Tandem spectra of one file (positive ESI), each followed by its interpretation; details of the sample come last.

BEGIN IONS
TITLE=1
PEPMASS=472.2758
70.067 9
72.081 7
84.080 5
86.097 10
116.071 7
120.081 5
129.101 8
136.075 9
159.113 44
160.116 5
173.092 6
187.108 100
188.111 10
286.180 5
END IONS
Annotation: Best ion formula, uncertain: C21H38N5O7+. Confidence 0.53. It comes off at 2.8 min.
Peak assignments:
72.081 = C4H10N+
84.080 = C5H10N+
86.097 = C5H12N+
116.071 = C5H10NO2+
120.081 = C8H10N+
159.113 = C7H15N2O2+
173.092 = C7H13N2O3+
187.108 = C8H15N2O3+
286.180 = C18H24NO2+

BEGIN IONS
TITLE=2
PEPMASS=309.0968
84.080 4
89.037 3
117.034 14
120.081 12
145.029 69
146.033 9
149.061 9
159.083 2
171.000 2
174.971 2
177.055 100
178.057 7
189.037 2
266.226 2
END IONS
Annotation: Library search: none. Formula: undetermined. Mass differences fit C5H8O4 to 177.055. Small ions: 120.081 C8H10N+. It comes off at 3.1 min.

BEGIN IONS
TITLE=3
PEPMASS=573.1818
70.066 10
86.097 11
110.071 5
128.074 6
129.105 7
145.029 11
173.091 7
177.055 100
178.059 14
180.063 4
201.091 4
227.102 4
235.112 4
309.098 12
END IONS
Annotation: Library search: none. Formula: undetermined. Small ions: 110.071 C5H8N3+, 86.097 C5H12N+, 70.066 C4H8N+. It comes off at 3.1 min.

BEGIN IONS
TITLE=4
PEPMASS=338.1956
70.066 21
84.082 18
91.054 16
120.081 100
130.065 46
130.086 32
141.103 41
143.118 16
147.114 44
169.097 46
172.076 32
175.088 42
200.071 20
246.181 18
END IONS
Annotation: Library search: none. Formula: undetermined. Small ions: 143.118 C7H15N2O+, 130.086 C6H12NO2+, 130.065 C9H8N+, 120.081 C8H10N+. Commonly read as 130.065 (indole methylene), 120.081 (phenylalanine immonium), though other structures fit. It comes off at 3.0 min.

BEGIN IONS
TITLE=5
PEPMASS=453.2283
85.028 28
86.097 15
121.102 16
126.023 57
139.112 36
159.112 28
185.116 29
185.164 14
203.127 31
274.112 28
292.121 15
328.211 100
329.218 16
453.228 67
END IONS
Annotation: Likely formula C19H36N2O8S ([M+H]+, ion C19H37N2O8S+). Confidence 0.86. It comes off at 3.2 min.
Chance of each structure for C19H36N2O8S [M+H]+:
C[N+](C)(C)CC(CC(=O)[O-])OC(=O)CCCCCCCCC(=O)NCCS(=O)(=O)O (in silico), p=0.21
something else, p=0.79
Peak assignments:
85.028 = C4H5O2+
86.097 = C5H12N+
121.102 = C9H13+
126.023 = C2H8NO3S+
139.112 = C9H15O+
185.164 = C10H21N2O+
274.112 = C12H20NO4S+
292.121 = C12H22NO5S+
328.211 = C17H30NO5+
453.228 = precursor

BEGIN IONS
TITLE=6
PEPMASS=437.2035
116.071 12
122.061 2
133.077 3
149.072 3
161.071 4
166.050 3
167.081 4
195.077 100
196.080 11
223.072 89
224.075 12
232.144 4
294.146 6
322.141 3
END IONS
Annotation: Best ion formula, uncertain: C20H29N4O7+. Confidence 0.58. It comes off at 2.9 min.
Peak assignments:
116.071 = C5H10NO2+
161.071 = C9H9N2O+
195.077 = C9H11N2O3+
223.072 = C10H11N2O4+
294.146 = C14H20N3O4+

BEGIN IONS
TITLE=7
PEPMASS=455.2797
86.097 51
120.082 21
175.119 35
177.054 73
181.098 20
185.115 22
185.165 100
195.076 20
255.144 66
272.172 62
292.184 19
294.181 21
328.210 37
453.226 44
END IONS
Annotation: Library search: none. Formula: undetermined. Small ions: 86.097 C5H12N+. Commonly read as 86.097 (leucine or isoleucine immonium), though other structures fit. It comes off at 3.2 min.

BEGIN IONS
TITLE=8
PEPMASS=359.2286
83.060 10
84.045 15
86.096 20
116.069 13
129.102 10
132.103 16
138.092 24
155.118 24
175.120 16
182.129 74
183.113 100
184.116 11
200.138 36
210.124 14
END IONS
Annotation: [M+H]+ of C16H30N4O5; a weak lead is Gln-Val-Leu, CC(C)CC(NC(=O)C(NC(=O)C(N)CCC(N)=O)C(C)C)C(=O)O or something close to it. Confidence 0.52. It comes off at 2.8 min.
Chance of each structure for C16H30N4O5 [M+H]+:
Gln-Val-Leu, CC(C)CC(NC(=O)C(NC(=O)C(N)CCC(N)=O)C(C)C)C(=O)O, p=0.37
Gln-Val-Ile, CCC(C)C(NC(=O)C(NC(=O)C(N)CCC(N)=O)C(C)C)C(=O)O, p=0.11
something else, p=0.52
Peak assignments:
83.060 = C4H7N2+
84.045 = C4H6NO+
86.096 = C5H12N+
129.102 = C6H13N2O+
132.103 = C6H14NO2+
138.092 = C8H12NO+
155.118 = C8H15N2O+
182.129 = C9H16N3O+
183.113 = C9H15N2O2+
210.124 = C10H16N3O2+

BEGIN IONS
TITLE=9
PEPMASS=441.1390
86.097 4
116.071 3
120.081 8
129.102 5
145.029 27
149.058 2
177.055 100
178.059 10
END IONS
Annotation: Best ion formula, uncertain: C20H25O11+. Confidence 0.70. It comes off at 3.1 min.
Chance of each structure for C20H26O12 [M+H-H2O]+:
COc1cc(C=CC(=O)OC2C(OCC3OC(O)C(O)C3O)OC(CO)C2O)ccc1O, p=0.07
COc1cc(C=CC(=O)OC2C(OCC(O)C(O)C(O)C=O)OC(CO)C2O)ccc1O, p=0.05
COc1cc(C=CC(=O)OCC2OC(OC3C(O)COC(O)C3O)C(O)C2O)ccc1O, p=0.04
COc1cc(C=CC(=O)OCC2OC(O)C(OC3OCC(O)C(O)C3O)C2O)ccc1O, p=0.04
2'-(E)-Feruloyl-3-(arabinosylxylose), COc1cc(C=CC(=O)OC2C(OC3C(O)COC(O)C3O)OC(CO)C2O)ccc1O, p=0.03
something else, p=0.77
Peak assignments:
145.029 = C9H5O2+
177.055 = C10H9O3+

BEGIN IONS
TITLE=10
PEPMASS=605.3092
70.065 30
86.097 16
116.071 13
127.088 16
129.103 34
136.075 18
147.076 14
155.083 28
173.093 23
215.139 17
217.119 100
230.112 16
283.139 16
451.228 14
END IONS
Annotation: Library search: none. Formula: undetermined. Small ions: 147.076 C5H11N2O3+, 136.075 C8H10NO+, 129.103 C6H13N2O+, 116.071 C5H10NO2+, 86.097 C5H12N+, 70.065 C4H8N+. Commonly read as 136.075 (tyrosine immonium), 86.097 (leucine or isoleucine immonium), 70.065 (proline immonium), though other structures fit. It comes off at 3.3 min.

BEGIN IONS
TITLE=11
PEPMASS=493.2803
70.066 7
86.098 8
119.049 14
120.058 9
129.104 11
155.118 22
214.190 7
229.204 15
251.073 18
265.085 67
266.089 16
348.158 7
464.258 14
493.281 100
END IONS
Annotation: [M+H]+ of C28H36N4O4; a weak lead is O=C1CC2NCCCNCCCCN(CCCN1)C(=O)C1c3c(cccc32)OC1c1ccc(O)cc1 or something close to it. Confidence 0.50. It comes off at 3.2 min.
Chance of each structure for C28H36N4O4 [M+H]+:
O=C1C2c3cc(ccc3OC2c2ccc(O)cc2)C2CC(O)=NCCCN1CCCCNCCCN2, p=0.27
O=C1CC2NCCCNCCCCN(CCCN1)C(=O)C=Cc1ccc(O)c(c1)Oc1ccc2cc1, p=0.15
O=C1CC2NCCCNCCCCN(CCCN1)C(=O)C1c3c(cccc32)OC1c1ccc(O)cc1, p=0.14
something else, p=0.44
Peak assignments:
70.066 = C4H8N+
119.049 = C8H7O+
120.058 = C8H8O+•
155.118 = C8H15N2O+
265.085 = C15H11N3O2+•
348.158 = C20H20N4O2+•
493.281 = precursor

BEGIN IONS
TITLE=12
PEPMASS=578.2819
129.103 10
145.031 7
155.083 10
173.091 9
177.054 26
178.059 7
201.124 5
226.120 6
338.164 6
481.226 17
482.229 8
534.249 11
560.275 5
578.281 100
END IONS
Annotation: Likely formula C25H41N5O9 ([M+Na]+, ion C25H41N5NaO9+). This ion alone may not settle the call. Confidence 0.82. It comes off at 3.0 min.
Peak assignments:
129.103 = C6H13N2O+
177.054 = C8H7N3O2+•
201.124 = C9H17N2O3+
338.164 = C9H25N5NaO7+
481.226 = C20H34N4NaO8+
578.281 = precursor

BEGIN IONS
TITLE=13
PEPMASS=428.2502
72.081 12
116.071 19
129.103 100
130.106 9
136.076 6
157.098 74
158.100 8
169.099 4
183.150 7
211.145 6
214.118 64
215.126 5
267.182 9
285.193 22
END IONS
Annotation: [M+H]+ of C19H33N5O6; a weak lead is CC(C)C(NC(=O)CN)C(=O)NCC(=O)NC(C(=O)N1CCCC1C(=O)O)C(C)C or something close to it. Confidence 0.61. It comes off at 2.9 min.
Chance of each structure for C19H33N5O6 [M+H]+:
CC(C)C(NC(=O)CN)C(=O)NCC(=O)NC(C(=O)N1CCCC1C(=O)O)C(C)C, p=0.61
something else, p=0.39
Peak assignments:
72.081 = C4H10N+
116.071 = C5H10NO2+
129.103 = C6H13N2O+
136.076 = C8H10NO+
157.098 = C7H13N2O2+
183.150 = C10H19N2O+
211.145 = C11H19N2O2+
214.118 = C9H16N3O3+
267.182 = C13H23N4O2+
285.193 = C13H25N4O3+

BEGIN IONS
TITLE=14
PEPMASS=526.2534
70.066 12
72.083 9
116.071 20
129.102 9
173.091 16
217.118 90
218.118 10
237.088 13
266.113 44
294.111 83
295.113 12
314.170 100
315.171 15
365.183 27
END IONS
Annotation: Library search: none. Formula: undetermined. Small ions: 129.102 C6H13N2O+, 116.071 C5H10NO2+, 70.066 C4H8N+. It comes off at 3.0 min.

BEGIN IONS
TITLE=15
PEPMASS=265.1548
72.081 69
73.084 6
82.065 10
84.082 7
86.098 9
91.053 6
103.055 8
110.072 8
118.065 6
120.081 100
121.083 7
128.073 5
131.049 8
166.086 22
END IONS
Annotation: Likely formula C14H20N2O3 ([M+H]+, ion C14H21N2O3+). Class: Carboxylic acids and derivatives. Confidence 0.97. It comes off at 2.8 min.
Chance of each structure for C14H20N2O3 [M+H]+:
Valylphenylalanine, CC(C)C(N)C(=O)NC(Cc1ccccc1)C(=O)O, p=0.10
something else, p=0.90
Peak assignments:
72.081 = C4H10N+
82.065 = C5H8N+
84.082 = C5H10N+
91.053 = C7H7+
103.055 = C8H7+
118.065 = C8H8N+
120.081 = C8H10N+
131.049 = C9H7O+
166.086 = C9H12NO2+

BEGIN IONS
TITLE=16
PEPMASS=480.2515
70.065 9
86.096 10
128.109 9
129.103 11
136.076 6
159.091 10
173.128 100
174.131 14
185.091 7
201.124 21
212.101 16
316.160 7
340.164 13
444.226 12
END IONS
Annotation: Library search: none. Formula: undetermined. Small ions: 173.128 C8H17N2O2+, 136.076 C8H10NO+, 86.096 C5H12N+, 70.065 C4H8N+. It comes off at 3.1 min.

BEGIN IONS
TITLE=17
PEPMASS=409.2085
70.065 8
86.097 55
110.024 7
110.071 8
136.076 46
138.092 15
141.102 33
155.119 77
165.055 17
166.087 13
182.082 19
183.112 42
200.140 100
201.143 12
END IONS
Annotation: [M+H]+ of C19H28N4O6; a weak lead is Asn-Leu-Tyr, CC(C)CC(NC(=O)C(N)CC(N)=O)C(=O)NC(Cc1ccc(O)cc1)C(=O)O or something close to it. Class: Polypeptides. Confidence 0.52. It comes off at 2.9 min.
Chance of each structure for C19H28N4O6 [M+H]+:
Asn-Leu-Tyr, CC(C)CC(NC(=O)C(N)CC(N)=O)C(=O)NC(Cc1ccc(O)cc1)C(=O)O, p=0.42
Asn-Ile-Tyr, CCC(C)C(NC(=O)C(N)CC(N)=O)C(=O)NC(Cc1ccc(O)cc1)C(=O)O, p=0.10
something else, p=0.48
Peak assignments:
70.065 = C4H8N+
86.097 = C5H12N+
110.024 = C5H4NO2+
110.071 = C5H8N3+
136.076 = C8H10NO+
138.092 = C8H12NO+
141.102 = C7H13N2O+
155.119 = C8H15N2O+
165.055 = C9H9O3+
166.087 = C9H12NO2+
182.082 = C9H12NO3+
183.112 = C9H15N2O2+
200.140 = C9H18N3O2+

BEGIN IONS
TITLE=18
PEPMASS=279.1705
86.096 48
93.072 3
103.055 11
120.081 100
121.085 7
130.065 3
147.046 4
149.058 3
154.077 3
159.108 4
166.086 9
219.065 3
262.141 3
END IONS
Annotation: [M+H]+ of C15H22N2O3; a weak lead is H-Phe-Leu-OH, CC(C)CC(NC(=O)C(N)Cc1ccccc1)C(=O)O or something close to it. Confidence 0.54. It comes off at 3.3 min.
Peak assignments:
86.096 = C5H12N+
103.055 = C8H7+
120.081 = C8H10N+
166.086 = C9H12NO2+

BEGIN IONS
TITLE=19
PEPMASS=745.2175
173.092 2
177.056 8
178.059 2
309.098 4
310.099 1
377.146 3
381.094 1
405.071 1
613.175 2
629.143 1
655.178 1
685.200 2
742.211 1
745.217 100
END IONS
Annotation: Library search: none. Formula: undetermined. Mass differences fit C5H8O4 to 613.175. It comes off at 3.1 min.

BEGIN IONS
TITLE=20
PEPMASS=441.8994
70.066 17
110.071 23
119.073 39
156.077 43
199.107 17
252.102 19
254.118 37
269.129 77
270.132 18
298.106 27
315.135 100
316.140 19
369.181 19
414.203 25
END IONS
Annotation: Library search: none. Formula: undetermined. Small ions: 156.077 C6H10N3O2+, 70.066 C4H8N+. Commonly read as 70.066 (proline immonium), though other structures fit. It comes off at 2.9 min.

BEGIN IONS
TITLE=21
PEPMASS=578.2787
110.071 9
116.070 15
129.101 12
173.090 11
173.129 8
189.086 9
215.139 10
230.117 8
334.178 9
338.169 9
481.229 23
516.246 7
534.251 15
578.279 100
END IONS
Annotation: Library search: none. Formula: undetermined. Small ions: 173.129 C8H17N2O2+, 116.070 C5H10NO2+. It comes off at 3.4 min.

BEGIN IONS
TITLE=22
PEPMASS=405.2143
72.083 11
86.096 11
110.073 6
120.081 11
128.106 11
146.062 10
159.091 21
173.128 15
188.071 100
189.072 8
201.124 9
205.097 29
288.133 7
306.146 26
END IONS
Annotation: [M+H]+ of C20H28N4O5; probably CC(C)C(N)C(=O)NC(C(=O)NC(Cc1c[nH]c2ccccc12)C(=O)O)C(C)O or a near isomer. Class: Polypeptides. Confidence 0.72. It comes off at 3.3 min.
Chance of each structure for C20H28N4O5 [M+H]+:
CC(C)C(N)C(=O)NC(C(=O)NC(Cc1c[nH]c2ccccc12)C(=O)O)C(C)O, p=0.72
something else, p=0.28
Peak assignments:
86.096 = C5H12N+
120.081 = C8H10N+
159.091 = C10H11N2+
188.071 = C11H10NO2+
201.124 = C9H17N2O3+
205.097 = C11H13N2O2+

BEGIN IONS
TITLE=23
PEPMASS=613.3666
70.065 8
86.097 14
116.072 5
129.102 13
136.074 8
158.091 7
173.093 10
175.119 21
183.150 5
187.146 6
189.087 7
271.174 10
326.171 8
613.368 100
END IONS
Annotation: Likely formula C27H48N8O8 ([M+H]+, ion C27H49N8O8+). Confidence 0.78. It comes off at 3.4 min.
Peak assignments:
70.065 = C4H8N+
86.097 = C5H12N+
129.102 = C6H13N2O+
173.093 = C7H13N2O3+
175.119 = C6H15N4O2+
183.150 = C10H19N2O+
189.087 = C7H13N2O4+
326.171 = C15H24N3O5+
613.368 = precursor

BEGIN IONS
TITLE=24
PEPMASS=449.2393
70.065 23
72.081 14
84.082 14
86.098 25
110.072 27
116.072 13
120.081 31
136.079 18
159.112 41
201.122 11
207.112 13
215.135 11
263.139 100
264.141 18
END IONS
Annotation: Likely formula C22H32N4O6 ([M+H]+, ion C22H33N4O6+). Confidence 0.75. It comes off at 3.4 min.
Chance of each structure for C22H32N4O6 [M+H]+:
CC(C)C(NC(=O)C(N)CO)C(=O)N1CCCC1C(=O)NC(Cc1ccccc1)C(=O)O (in silico), p=0.05
NC(CCCCNCC(=O)O)C(=O)N1CCCC1C(=O)NC(Cc1ccccc1)C(=O)O (in silico), p=0.03
CC(C)C(NC(=O)C(N)CO)C(=O)NC(Cc1ccccc1)C(=O)N1CCCC1C(=O)O (in silico), p=0.03
something else, p=0.89
Peak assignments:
70.065 = C4H8N+
72.081 = C4H10N+
110.072 = C5H8N3+
116.072 = C5H10NO2+
120.081 = C8H10N+
207.112 = C11H15N2O2+
263.139 = C14H19N2O3+

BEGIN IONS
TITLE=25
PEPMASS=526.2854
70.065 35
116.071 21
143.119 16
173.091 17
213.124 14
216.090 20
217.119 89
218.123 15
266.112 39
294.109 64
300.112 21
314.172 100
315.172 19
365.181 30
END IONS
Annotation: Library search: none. Formula: undetermined. Small ions: 116.071 C5H10NO2+. It comes off at 3.0 min.

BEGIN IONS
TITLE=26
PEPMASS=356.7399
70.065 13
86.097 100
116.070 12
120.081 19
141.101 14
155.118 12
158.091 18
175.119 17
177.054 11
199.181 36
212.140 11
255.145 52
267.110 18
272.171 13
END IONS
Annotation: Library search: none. Formula: undetermined. Small ions: 155.118 C8H15N2O+, 120.081 C8H10N+, 70.065 C4H8N+. Commonly read as 120.081 (phenylalanine immonium), though other structures fit. It comes off at 3.2 min.

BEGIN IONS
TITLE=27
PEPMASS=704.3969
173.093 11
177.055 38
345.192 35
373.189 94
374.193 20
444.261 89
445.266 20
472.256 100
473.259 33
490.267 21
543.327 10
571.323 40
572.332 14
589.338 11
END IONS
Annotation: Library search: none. Formula: undetermined. Small ions: 173.093 C7H13N2O3+. It comes off at 3.0 min.

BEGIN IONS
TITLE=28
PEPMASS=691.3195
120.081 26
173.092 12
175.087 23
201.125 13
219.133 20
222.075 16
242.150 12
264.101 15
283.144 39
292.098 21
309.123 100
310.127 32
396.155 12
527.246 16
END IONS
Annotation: Best ion formula, uncertain: C33H47N4O12+. A better scan would help confirm this. Confidence 0.69. It comes off at 3.4 min.
Peak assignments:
120.081 = C8H10N+
173.092 = C7H13N2O3+
175.087 = C10H11N2O+
219.133 = C9H19N2O4+
222.075 = C9H10N4O3+•
242.150 = C11H20N3O3+
264.101 = C15H12N4O+•
283.144 = C17H19N2O2+
292.098 = C6H18N3O10+
396.155 = C21H22N3O5+
527.246 = C24H37N3O10+•

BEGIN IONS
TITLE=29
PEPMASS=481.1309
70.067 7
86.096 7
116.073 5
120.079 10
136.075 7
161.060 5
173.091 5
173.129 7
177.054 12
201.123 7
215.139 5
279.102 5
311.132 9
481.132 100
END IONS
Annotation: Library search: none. Formula: undetermined. Small ions: 136.075 C8H10NO+, 86.096 C5H12N+. Commonly read as 136.075 (tyrosine immonium), 86.096 (leucine or isoleucine immonium), though other structures fit. It comes off at 3.2 min.

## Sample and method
Organism: Acinonyx jubatus
Acquired on: maXis
Health: healthy
Treatment: original diet (Special Beef)
Material: feces
Method: C18 positive ESI maXis
Study: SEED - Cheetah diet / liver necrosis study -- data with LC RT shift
